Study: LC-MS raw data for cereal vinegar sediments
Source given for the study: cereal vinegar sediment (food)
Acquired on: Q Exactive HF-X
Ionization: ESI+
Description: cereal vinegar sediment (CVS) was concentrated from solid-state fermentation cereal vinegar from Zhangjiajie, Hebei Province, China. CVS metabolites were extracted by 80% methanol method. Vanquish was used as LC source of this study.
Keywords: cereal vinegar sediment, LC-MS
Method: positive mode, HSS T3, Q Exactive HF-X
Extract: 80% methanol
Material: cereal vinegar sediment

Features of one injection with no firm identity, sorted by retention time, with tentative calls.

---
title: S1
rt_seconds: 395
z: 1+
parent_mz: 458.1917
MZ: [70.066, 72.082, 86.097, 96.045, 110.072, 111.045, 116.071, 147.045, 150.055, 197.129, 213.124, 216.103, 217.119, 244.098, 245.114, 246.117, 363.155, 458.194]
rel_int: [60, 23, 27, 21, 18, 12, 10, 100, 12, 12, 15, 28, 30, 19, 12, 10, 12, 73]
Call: Tentative composition C23H28N3O7+.

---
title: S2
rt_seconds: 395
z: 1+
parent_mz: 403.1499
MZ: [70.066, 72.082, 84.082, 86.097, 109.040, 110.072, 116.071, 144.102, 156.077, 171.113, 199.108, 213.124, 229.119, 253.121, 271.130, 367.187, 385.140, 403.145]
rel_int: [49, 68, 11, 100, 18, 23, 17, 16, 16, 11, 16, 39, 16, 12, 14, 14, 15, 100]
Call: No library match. Formula: undetermined. Precursor loses H2O to 385.140. Low-mass fragments fit 156.077 C6H10N3O2+, 144.102 C7H14NO2+, 116.071 C5H10NO2+, 110.072 C5H8N3+, 109.040 C5H5N2O+, 86.097 C5H12N+, 72.082 C4H10N+, 70.066 C4H8N+.

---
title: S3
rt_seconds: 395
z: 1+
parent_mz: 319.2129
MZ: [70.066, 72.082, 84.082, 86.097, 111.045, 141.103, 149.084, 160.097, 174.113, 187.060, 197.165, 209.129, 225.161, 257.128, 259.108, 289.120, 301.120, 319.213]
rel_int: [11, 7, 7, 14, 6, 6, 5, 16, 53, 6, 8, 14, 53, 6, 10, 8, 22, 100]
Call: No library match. Formula: undetermined. Low-mass fragments fit 141.103 C7H13N2O+, 111.045 C6H7O2+, 86.097 C5H12N+, 84.082 C5H10N+, 72.082 C4H10N+, 70.066 C4H8N+.

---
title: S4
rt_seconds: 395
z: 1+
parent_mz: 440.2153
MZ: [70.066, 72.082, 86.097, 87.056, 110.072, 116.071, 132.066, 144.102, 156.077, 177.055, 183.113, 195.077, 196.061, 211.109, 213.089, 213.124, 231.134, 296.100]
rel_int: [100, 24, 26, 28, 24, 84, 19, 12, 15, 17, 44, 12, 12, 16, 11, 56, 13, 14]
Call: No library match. Formula: undetermined. Low-mass fragments fit 156.077 C6H10N3O2+, 132.066 C5H10NO3+, 116.071 C5H10NO2+, 110.072 C5H8N3+, 87.056 C3H7N2O+, 86.097 C5H12N+, 72.082 C4H10N+, 70.066 C4H8N+.

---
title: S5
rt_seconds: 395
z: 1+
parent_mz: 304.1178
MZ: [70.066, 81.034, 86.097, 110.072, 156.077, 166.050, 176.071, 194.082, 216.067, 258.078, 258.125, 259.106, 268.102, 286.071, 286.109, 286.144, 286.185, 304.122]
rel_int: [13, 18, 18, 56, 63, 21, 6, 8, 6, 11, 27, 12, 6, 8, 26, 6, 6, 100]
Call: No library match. Formula: undetermined. Precursor loses H2O to 286.109, C2H6O to 258.078. Low-mass fragments fit 156.077 C6H10N3O2+, 110.072 C5H8N3+, 86.097 C5H12N+, 81.034 C5H5O+, 70.066 C4H8N+.

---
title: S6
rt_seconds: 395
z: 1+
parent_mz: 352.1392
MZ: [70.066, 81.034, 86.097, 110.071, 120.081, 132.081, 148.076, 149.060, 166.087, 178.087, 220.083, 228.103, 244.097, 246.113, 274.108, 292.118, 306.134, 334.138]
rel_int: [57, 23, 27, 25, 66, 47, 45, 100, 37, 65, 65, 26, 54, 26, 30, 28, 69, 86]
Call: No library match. Formula: undetermined. Precursor loses CH2O2 to 306.134, C2H4O2 to 292.118, C8H13NO5 to 149.060. Low-mass fragments fit 132.081 C9H10N+, 120.081 C8H10N+, 110.071 C5H8N3+, 86.097 C5H12N+, 81.034 C5H5O+, 70.066 C4H8N+.

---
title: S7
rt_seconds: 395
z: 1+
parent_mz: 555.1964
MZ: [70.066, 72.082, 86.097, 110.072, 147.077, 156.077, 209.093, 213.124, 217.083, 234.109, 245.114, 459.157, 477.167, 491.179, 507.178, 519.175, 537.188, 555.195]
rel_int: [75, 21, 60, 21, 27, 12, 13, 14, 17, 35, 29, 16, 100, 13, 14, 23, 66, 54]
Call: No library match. Formula: undetermined. Precursor loses H2O to 537.188. Low-mass fragments fit 156.077 C6H10N3O2+, 147.077 C5H11N2O3+, 110.072 C5H8N3+, 86.097 C5H12N+, 72.082 C4H10N+, 70.066 C4H8N+.

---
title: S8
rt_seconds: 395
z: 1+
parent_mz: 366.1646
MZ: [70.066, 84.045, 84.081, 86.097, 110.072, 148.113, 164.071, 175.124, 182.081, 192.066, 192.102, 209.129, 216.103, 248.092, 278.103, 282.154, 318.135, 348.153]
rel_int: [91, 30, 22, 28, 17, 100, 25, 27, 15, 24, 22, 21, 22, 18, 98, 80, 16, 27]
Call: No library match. Formula candidates: C17H24N3O6+ 0.56. If right, neutral C17H23N3O6, [M+H]+. Low-mass fragments fit 148.113 C10H14N+, 110.072 C5H8N3+, 86.097 C5H12N+, 84.081 C5H10N+, 84.045 C4H6NO+, 70.066 C4H8N+.

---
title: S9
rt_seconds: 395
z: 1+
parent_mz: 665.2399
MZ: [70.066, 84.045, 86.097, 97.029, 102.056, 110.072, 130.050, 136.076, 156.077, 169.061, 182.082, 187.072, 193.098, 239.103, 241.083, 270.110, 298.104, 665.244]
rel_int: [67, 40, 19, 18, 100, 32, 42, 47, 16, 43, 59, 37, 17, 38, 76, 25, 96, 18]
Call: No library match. Formula: undetermined. Low-mass fragments fit 169.061 C7H9N2O3+, 136.076 C8H10NO+, 130.050 C5H8NO3+, 110.072 C5H8N3+, 102.056 C4H8NO2+, 86.097 C5H12N+, 84.045 C4H6NO+, 70.066 C4H8N+.

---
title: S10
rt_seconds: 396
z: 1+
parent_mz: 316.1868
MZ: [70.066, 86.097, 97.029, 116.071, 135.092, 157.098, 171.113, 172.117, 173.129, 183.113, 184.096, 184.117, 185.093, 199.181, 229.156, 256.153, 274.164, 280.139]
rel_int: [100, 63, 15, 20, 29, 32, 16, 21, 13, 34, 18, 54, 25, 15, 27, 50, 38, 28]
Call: Fragments: 229.156 C11H21N2O3+, 183.113 C9H15N2O2+, 157.098 C7H13N2O2+, 135.092 C8H11N2+, 86.097 C5H12N+, 70.066 C4H8N+. Tentative composition C14H26N3O5+.
Structure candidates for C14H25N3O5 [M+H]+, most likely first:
0.20 Ser-Pro-Ile, CCC(C)C(NC(=O)C1CCCN1C(=O)C(N)CO)C(=O)O
0.05 Pro-Ser-Ile, CCC(C)C(NC(=O)C(CO)NC(=O)C1CCCN1)C(=O)O
0.05 Ser-Ile-Pro, CCC(C)C(NC(=O)C(N)CO)C(=O)N1CCCC1C(=O)O
0.05 Ser-Pro-Leu, CC(C)CC(NC(=O)C1CCCN1C(=O)C(N)CO)C(=O)O
0.65 not listed

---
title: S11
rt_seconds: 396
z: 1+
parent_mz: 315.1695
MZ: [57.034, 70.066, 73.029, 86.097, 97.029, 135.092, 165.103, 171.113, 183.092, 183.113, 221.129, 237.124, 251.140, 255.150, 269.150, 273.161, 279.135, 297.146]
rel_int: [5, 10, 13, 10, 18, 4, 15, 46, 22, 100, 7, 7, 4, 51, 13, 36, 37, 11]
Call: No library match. Formula candidates: C18H23N2O3+ 0.24. Precursor loses C2H2O to 273.161, C2H4O2 to 255.150. Low-mass fragments fit 171.113 C8H15N2O2+, 165.103 C9H13N2O+, 97.029 C5H5O2+, 86.097 C5H12N+, 73.029 C3H5O2+, 70.066 C4H8N+, 57.034 C3H5O+.

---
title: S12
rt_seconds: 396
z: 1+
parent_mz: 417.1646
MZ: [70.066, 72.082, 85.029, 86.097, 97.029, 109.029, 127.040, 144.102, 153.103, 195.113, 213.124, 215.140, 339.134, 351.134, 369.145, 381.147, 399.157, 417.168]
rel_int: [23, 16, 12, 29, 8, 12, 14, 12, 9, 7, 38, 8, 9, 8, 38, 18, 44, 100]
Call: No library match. Formula candidates: C21H25N2O7+ 0.53. If right, neutral C21H24N2O7, [M+H]+. Precursor loses H2O to 399.157. Low-mass fragments fit 144.102 C7H14NO2+, 127.040 C6H7O3+, 109.029 C6H5O2+, 97.029 C5H5O2+, 86.097 C5H12N+, 85.029 C4H5O2+, 72.082 C4H10N+, 70.066 C4H8N+.

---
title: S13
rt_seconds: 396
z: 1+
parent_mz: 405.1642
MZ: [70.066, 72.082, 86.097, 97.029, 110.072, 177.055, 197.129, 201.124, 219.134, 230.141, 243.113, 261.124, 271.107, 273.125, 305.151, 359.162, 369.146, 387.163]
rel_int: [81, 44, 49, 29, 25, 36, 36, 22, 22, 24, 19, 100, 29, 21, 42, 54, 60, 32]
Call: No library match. Formula candidates: C20H25N2O7+ 0.33. Precursor loses C6H10O5 to 243.113. Low-mass fragments fit 110.072 C5H8N3+, 97.029 C5H5O2+, 86.097 C5H12N+, 72.082 C4H10N+, 70.066 C4H8N+.

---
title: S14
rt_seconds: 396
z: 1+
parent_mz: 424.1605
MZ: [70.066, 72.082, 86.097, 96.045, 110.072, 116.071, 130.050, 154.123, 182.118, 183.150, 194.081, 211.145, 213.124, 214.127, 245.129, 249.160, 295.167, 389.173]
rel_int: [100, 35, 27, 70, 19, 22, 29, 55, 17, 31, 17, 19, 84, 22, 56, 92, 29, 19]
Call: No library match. Formula: undetermined. Low-mass fragments fit 154.123 C9H16NO+, 130.050 C5H8NO3+, 116.071 C5H10NO2+, 110.072 C5H8N3+, 96.045 C5H6NO+, 86.097 C5H12N+, 72.082 C4H10N+, 70.066 C4H8N+.

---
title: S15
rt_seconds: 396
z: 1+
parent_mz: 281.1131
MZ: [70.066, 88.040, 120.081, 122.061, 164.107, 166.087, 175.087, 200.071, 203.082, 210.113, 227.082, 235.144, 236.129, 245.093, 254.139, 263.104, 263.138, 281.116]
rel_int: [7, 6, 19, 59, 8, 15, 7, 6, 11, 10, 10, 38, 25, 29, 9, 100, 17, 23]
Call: Fragment formulas: 263.104 C13H15N2O4+, 245.093 C13H13N2O3+, 122.061 C7H8NO+, 120.081 C8H10N+. [M+H]+ of C13H16N2O5; probably Asp-Phe, NC(CC(=O)O)C(=O)NC(Cc1ccccc1)C(=O)O or a near isomer.
Structure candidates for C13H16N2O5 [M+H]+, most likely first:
0.88 Asp-Phe, NC(CC(=O)O)C(=O)NC(Cc1ccccc1)C(=O)O
0.12 not listed

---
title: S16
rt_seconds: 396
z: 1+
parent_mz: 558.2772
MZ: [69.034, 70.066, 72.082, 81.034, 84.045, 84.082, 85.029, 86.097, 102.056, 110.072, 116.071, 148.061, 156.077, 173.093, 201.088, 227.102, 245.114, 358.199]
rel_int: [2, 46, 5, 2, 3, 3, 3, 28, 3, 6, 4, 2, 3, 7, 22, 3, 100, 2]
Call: Tentative composition C24H40N5O10+.

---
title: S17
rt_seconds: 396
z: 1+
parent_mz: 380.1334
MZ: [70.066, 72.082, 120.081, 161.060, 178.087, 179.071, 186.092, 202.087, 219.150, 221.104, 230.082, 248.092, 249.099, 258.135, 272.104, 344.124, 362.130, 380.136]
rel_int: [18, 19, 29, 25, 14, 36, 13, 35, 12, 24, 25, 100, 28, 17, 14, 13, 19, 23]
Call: Likely formula C18H21NO8 ([M+H]+, ion C18H22NO8+).

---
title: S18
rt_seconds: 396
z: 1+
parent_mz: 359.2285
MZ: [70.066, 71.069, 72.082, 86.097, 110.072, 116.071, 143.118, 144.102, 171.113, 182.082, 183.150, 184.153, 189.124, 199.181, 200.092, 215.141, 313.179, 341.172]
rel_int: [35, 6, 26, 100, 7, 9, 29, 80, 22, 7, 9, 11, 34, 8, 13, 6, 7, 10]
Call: Fragment formulas: 144.102 C7H14NO2+, 86.097 C5H12N+. Tentative composition C16H31N4O5+.

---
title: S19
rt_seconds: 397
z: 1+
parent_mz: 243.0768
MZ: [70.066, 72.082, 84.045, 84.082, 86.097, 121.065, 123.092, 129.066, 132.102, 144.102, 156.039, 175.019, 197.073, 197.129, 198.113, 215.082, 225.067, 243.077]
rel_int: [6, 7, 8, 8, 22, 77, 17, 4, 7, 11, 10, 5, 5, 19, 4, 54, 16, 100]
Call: Likely formula C13H10N2O3 ([M+H]+, ion C13H11N2O3+).

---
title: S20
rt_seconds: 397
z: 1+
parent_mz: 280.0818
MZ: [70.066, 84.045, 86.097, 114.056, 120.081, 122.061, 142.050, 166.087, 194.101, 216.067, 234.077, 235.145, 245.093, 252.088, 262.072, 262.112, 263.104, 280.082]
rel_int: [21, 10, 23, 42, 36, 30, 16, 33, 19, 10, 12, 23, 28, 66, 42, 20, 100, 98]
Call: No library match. Formula: undetermined. Precursor loses H2O to 262.072, CO to 252.088, CH2O2 to 234.077, CH2O2 + H2O to 216.067. Low-mass fragments fit 142.050 C6H8NO3+, 122.061 C7H8NO+, 120.081 C8H10N+, 114.056 C5H8NO2+, 86.097 C5H12N+, 84.045 C4H6NO+, 70.066 C4H8N+.

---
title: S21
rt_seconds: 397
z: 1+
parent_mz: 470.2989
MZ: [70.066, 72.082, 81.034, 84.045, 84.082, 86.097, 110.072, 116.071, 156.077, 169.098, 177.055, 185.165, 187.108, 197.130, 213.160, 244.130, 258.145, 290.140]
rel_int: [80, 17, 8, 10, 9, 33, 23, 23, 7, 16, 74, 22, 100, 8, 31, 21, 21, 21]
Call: Tentative composition C22H40N5O6+.

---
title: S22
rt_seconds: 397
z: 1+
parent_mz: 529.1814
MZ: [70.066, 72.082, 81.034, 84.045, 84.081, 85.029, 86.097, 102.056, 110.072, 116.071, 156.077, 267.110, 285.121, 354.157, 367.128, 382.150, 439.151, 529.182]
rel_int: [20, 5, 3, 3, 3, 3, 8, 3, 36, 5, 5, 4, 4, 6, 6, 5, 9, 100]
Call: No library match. Formula: undetermined. Low-mass fragments fit 156.077 C6H10N3O2+, 116.071 C5H10NO2+, 110.072 C5H8N3+, 102.056 C4H8NO2+, 86.097 C5H12N+, 84.045 C4H6NO+, 72.082 C4H10N+, 70.066 C4H8N+.

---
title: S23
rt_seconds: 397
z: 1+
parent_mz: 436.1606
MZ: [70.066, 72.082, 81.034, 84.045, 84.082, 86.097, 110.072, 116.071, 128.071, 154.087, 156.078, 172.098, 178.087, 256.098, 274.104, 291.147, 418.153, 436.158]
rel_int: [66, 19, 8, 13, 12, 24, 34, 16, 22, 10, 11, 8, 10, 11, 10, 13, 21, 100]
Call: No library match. Formula candidates: C22H22N5O5+ 0.13. Precursor loses H2O to 418.153, C6H12O6 to 256.098. Low-mass fragments fit 128.071 C6H10NO2+, 116.071 C5H10NO2+, 110.072 C5H8N3+, 86.097 C5H12N+, 84.082 C5H10N+, 84.045 C4H6NO+, 72.082 C4H10N+, 70.066 C4H8N+.

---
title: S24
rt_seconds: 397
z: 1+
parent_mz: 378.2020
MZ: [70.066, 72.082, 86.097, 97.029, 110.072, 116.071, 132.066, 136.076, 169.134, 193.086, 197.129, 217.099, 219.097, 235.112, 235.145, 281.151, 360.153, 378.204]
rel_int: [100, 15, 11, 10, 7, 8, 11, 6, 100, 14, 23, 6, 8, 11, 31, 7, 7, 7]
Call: Assigned ions: 235.145 C13H19N2O2+, 197.129 C10H17N2O2+, 193.086 C11H13O3+, 169.134 C9H17N2O+, 72.082 C4H10N+, 70.066 C4H8N+. [M+H]+ of C19H27N3O5; a weak lead is Pro-Val-Tyr, CC(C)C(NC(=O)C1CCCN1)C(=O)NC(Cc1ccc(O)cc1)C(=O)O or something close to it.
Structure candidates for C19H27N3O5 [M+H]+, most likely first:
0.37 Pro-Val-Tyr, CC(C)C(NC(=O)C1CCCN1)C(=O)NC(Cc1ccc(O)cc1)C(=O)O
0.63 not listed

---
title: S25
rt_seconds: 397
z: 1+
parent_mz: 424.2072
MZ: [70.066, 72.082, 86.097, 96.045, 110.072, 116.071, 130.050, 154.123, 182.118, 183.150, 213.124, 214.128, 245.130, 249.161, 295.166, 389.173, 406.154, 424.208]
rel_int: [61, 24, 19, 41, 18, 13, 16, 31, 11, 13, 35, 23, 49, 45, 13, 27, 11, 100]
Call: Tentative composition C20H30N3O7+. This spectrum alone may not be enough to confirm it.
Structure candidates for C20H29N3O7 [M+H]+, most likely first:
0.33 Ile-Glu-Tyr, CCC(C)C(N)C(=O)NC(CCC(=O)O)C(=O)NC(Cc1ccc(O)cc1)C(=O)O
0.03 Leu-Glu-Tyr, CC(C)CC(N)C(=O)NC(CCC(=O)O)C(=O)NC(Cc1ccc(O)cc1)C(=O)O
0.64 not listed
